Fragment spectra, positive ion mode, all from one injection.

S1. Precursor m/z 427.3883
5-30%: m/z 95.086 [C7H11+], 97.103, 107.087 [C8H11+], 121.103, 135.117, 137.132 [C10H17+], 147.117 [C11H15+], 161.135, 163.147, 189.162 [C14H21+], 191.176, 193.155, 203.180 [C15H23+], 205.195 [C15H25+], 215.179 [C16H23+], 217.193 [C16H25+], 219.211 [C16H27+], 231.212 [C17H27+], 285.254 [C21H33+], 410.383, 411.363 [C29H47O+ (CH4 lost)], 425.375
30-100%: m/z 109.102 [C8H13+], 123.117, 149.132, 177.162 [C13H21+], 409.380 [C30H49+ (H2O lost)], 427.391 [C30H51O+ precursor]
Annotation: C30H51O+; most likely C30H50O as [M+H]+. No structure assigned. A better scan would help confirm this. Estimated probability 0.80. Eluted at 991 s.
Ranked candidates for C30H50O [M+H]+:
  beta-amyrin, CC1(C)CCC2(C)CCC3(C)C(=CCC4C5(C)CCC(O)C(C)(C)C5CCC43C)C2C1 (0.19)
  hopenol B, C=C(C)C1CCC2(C)C1CCC1(C)C2CCC2C3(C)CCC(O)C(C)(C)C3CCC21C (0.09)
  3-Epilupeol, C=C(C)C1CCC2(C)CCC3(C)C(CCC4C5(C)CCC(O)C(C)(C)C5CCC43C)C12 (0.09)
  lanosterol, CC(C)=CCCC(C)C1CCC2(C)C3=C(CCC12C)C1(C)CCC(O)C(C)(C)C1CC3 (0.09)
  other (0.54)

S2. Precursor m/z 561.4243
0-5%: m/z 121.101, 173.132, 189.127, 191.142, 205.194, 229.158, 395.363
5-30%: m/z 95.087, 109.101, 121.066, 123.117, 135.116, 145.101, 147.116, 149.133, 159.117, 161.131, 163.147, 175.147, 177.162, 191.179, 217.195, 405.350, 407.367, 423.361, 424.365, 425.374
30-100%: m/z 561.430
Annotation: Low-mass fragments fit 95.087 C7H11+. Tentative formulas, best first: C31H62O6P+ (100% of fragment height); C33H57N2O5+ (100% of fragment height). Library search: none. Eluted at 992 s.

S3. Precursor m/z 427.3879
5-30%: m/z 95.086 [C7H11+], 97.103, 107.086 [C8H11+], 121.101, 123.117, 135.116, 137.132 [C10H17+], 147.115 [C11H15+], 149.132, 161.133, 163.147, 175.146, 189.163 [C14H21+], 191.179, 203.178 [C15H23+], 205.193 [C15H25+], 217.193 [C16H25+], 219.209 [C16H27+], 233.226 [C17H29+], 285.254 [C21H33+], 317.285 [C22H37O+], 343.299 [C24H39O+ (C6H12 lost)], 407.364, 409.383 [C30H49+ (H2O lost)], 425.373
30-100%: m/z 109.102 [C8H13+], 177.163 [C13H21+], 427.392 [C30H51O+ precursor]
Annotation: C30H51O+; most likely C30H50O as [M+H]+. No structure assigned. A better scan would help confirm this. Estimated probability 0.79. Eluted at 993 s.
Ranked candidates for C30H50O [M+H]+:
  beta-amyrin, CC1(C)CCC2(C)CCC3(C)C(=CCC4C5(C)CCC(O)C(C)(C)C5CCC43C)C2C1 (0.19)
  hopenol B, C=C(C)C1CCC2(C)C1CCC1(C)C2CCC2C3(C)CCC(O)C(C)(C)C3CCC21C (0.09)
  3-Epilupeol, C=C(C)C1CCC2(C)CCC3(C)C(CCC4C5(C)CCC(O)C(C)(C)C5CCC43C)C12 (0.09)
  lanosterol, CC(C)=CCCC(C)C1CCC2(C)C3=C(CCC12C)C1(C)CCC(O)C(C)(C)C1CC3 (0.09)
  other (0.54)

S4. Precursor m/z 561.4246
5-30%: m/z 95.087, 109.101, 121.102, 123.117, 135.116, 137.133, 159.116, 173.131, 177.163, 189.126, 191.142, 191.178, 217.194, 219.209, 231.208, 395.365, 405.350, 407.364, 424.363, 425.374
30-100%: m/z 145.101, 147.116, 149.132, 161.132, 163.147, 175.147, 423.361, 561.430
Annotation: Low-mass fragments fit 137.133 C10H17+, 95.087 C7H11+. Tentative formulas, best first: C33H57N2O5+ (100% of fragment height). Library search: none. Eluted at 994 s.

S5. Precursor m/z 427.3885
5-30%: m/z 81.072 [C6H9+], 95.086 [C7H11+], 97.101 [C7H13+], 107.086 [C8H11+], 121.101, 135.116, 137.132 [C10H17+], 149.132, 161.131, 163.148, 175.148, 178.165, 189.163 [C14H21+], 191.178, 203.177 [C15H23+], 215.180 [C16H23+], 217.195 [C16H25+], 219.209 [C16H27+], 231.211 [C17H27+], 233.225 [C17H29+], 285.253, 343.299 [C24H39O+ (C6H12 lost)], 409.380 [C30H49+ (H2O lost)], 425.373
30-100%: m/z 109.102 [C8H13+], 123.117, 177.163 [C13H21+], 427.391 [C30H51O+ precursor]
Annotation: C30H51O+; most likely C30H50O as [M+H]+. No structure assigned. A better scan would help confirm this. Estimated probability 0.77. Eluted at 995 s.
Ranked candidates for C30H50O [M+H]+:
  beta-amyrin, CC1(C)CCC2(C)CCC3(C)C(=CCC4C5(C)CCC(O)C(C)(C)C5CCC43C)C2C1 (0.17)
  hopenol B, C=C(C)C1CCC2(C)C1CCC1(C)C2CCC2C3(C)CCC(O)C(C)(C)C3CCC21C (0.09)
  3-Epilupeol, C=C(C)C1CCC2(C)CCC3(C)C(CCC4C5(C)CCC(O)C(C)(C)C5CCC43C)C12 (0.08)
  lanosterol, CC(C)=CCCC(C)C1CCC2(C)C3=C(CCC12C)C1(C)CCC(O)C(C)(C)C1CC3 (0.08)
  other (0.58)

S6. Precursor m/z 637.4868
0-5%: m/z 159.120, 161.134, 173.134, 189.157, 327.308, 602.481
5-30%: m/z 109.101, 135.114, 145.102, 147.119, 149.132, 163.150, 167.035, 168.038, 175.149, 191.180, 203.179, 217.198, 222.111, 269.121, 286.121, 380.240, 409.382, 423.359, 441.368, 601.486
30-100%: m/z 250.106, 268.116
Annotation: Tentative composition C41H65O5+. Another ion of the same compound would help confirm this. Much of the strong signal is not assigned to this ion. Eluted at 995 s.

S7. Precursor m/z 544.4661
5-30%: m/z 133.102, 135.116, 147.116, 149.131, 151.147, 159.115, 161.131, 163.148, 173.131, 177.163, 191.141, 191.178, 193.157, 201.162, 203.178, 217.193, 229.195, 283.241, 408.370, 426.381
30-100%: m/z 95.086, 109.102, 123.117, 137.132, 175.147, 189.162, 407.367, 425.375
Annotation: Low-mass fragments fit 109.102 C8H13+, 95.086 C7H11+. Tentative formulas, best first: C34H62N3S+ (100% of fragment height). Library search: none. Eluted at 997 s.

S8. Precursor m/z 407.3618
5-30%: m/z 95.086 [C7H11+], 107.086 [C8H11+], 109.102 [C8H13+], 121.101, 123.117, 135.115, 145.101 [C11H13+], 147.116 [C11H15+], 149.131, 159.118 [C12H15+], 161.131, 163.146, 173.136, 175.147, 177.163 [C13H21+], 187.147 [C14H19+], 191.177, 201.163 [C15H21+], 203.177 [C15H23+], 205.195 [C15H25+], 215.178 [C16H23+], 217.194 [C16H25+], 231.211 [C17H27+], 259.242 [C19H31+], 283.239 [C21H31+], 325.287 [C24H37+ (C6H10 lost)]
30-100%: m/z 189.162 [C14H21+], 407.365 [C30H47+ precursor]
Annotation: Tentative composition C30H47+. A better scan would help confirm this. Estimated probability 0.85. Eluted at 998 s.

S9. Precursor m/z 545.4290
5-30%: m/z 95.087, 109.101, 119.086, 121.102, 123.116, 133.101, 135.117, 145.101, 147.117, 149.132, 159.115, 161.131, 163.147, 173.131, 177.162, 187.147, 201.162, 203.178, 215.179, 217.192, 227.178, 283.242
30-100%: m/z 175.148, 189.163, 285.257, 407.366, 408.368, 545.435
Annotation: Low-mass fragments fit 95.087 C7H11+. Tentative formulas, best first: C33H57N2O4+ (100% of fragment height). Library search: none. Eluted at 999 s.

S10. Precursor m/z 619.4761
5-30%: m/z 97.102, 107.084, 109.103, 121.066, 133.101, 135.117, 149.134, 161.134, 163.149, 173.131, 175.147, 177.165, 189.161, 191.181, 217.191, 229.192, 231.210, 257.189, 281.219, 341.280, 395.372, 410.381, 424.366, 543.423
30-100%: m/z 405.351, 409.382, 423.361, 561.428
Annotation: Low-mass fragments fit 97.102 C7H13+. No confident formula. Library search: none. Eluted at 1000 s.

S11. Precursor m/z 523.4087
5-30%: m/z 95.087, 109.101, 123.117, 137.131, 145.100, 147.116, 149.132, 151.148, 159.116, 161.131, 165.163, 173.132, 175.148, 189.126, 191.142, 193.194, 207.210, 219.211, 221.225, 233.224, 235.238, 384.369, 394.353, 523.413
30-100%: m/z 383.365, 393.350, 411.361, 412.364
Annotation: Tentative formulas, best first: C30H55N2O5+ (100% of fragment height). If right, neutral C30H54N2O5, [M+H]+. Under C30H55N2O5+: fragment formulas: 221.225 C16H29+, 219.211 C16H27+, 207.210 C15H27+, 193.194 C14H25+, 191.142 C13H19O+, 189.126 C13H17O+, 173.132 C13H17+, 165.163 C12H21+, 159.116 C12H15+, 151.148 C11H19+, 147.116 C11H15+, 145.100 C11H13+, 137.131 C10H17+, 109.101 C8H13+, 95.087 C7H11+. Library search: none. Eluted at 1000 s.

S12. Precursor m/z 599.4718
5-30%: m/z 95.086 [C7H11+], 109.101 [C8H13+], 119.086 [C9H11+], 121.063 [C8H9O+], 121.101, 123.115, 135.117, 147.115 [C11H15+], 149.131, 163.149, 175.149, 177.163 [C13H21+], 191.141 [C13H19O+], 192.183, 193.049 [C10H9O4+], 203.174, 205.195 [C15H25+], 231.209 [C17H27+], 285.258 [C21H33+], 327.303 [C24H39+], 328.308, 395.367 [C29H47+], 397.383 [C29H49+], 411.382 [C26H51O3+], 429.369 [C29H49O2+]
30-100%: m/z 191.178, 409.382 [C30H49+], 410.387
Annotation: Tentative composition C38H63O5+. A better scan would help confirm this. Estimated probability 0.67. Eluted at 1001 s.
Ranked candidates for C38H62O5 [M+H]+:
  CCC(CCC(C)C1CCC2C3C(=O)C=C4CC(OC(=O)CCCCCCCC(=O)O)CCC4(C)C3CCC12C)C(C)C (in silico) (0.08)
  CCCCCCCCCCCCC=CC12C(=O)OC3(C)OC4(C)OC(=O)C(=CC1CCCCCCCCCCCC)C4C32 (0.04)
  other (0.88)

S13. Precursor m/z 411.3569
5-30%: m/z 95.087 [C7H11+], 121.102, 123.116, 127.111 [C8H15O+], 135.117, 147.115 [C11H15+], 149.131, 161.131, 163.147, 175.147, 189.163 [C14H21+], 192.181, 201.161 [C15H21+], 205.193 [C15H25+], 215.178 [C16H23+], 217.192, 219.207, 221.188 [C15H25O+], 311.272 [C23H35+], 329.281 [C23H37O+ (C6H10 lost)], 330.285
30-100%: m/z 109.101 [C8H13+], 177.163 [C13H21+], 191.179, 203.178 [C15H23+], 393.350 [C29H45+ (H2O lost)], 409.380, 411.360 [C29H47O+ precursor]
Annotation: Tentative composition C29H47O+. A better scan would help confirm this. Estimated probability 0.83. Eluted at 1001 s.

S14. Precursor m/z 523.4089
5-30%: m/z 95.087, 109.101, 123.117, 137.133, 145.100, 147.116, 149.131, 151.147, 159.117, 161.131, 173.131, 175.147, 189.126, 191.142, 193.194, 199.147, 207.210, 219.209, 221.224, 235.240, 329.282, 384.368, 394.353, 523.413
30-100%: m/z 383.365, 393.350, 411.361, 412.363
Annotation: Tentative formulas, best first: C30H55N2O5+ (100% of fragment height). If right, neutral C30H54N2O5, [M+H]+. Under C30H55N2O5+: assigned ions: 235.240 C17H31+, 221.224 C16H29+, 219.209 C16H27+, 207.210 C15H27+, 199.147 C15H19+, 193.194 C14H25+, 191.142 C13H19O+, 189.126 C13H17O+, 173.131 C13H17+, 159.117 C12H15+, 151.147 C11H19+, 147.116 C11H15+, 145.100 C11H13+, 137.133 C10H17+, 109.101 C8H13+, 95.087 C7H11+. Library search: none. Eluted at 1002 s.

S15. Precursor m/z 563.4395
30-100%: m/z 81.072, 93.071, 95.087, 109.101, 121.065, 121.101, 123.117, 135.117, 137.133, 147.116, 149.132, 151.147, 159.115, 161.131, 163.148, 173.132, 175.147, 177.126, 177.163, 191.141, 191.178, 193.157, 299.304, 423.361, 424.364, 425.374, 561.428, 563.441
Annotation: Low-mass fragments fit 95.087 C7H11+, 93.071 C7H9+. Tentative formulas, best first: C33H59N2O5+ (100% of fragment height). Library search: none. Eluted at 1002 s.

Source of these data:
Source given for the study: eudicotyledons
Acquired on: Maxis II q-TOF
Preparation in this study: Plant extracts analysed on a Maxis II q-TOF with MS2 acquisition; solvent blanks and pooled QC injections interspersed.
Title: Various plant parts
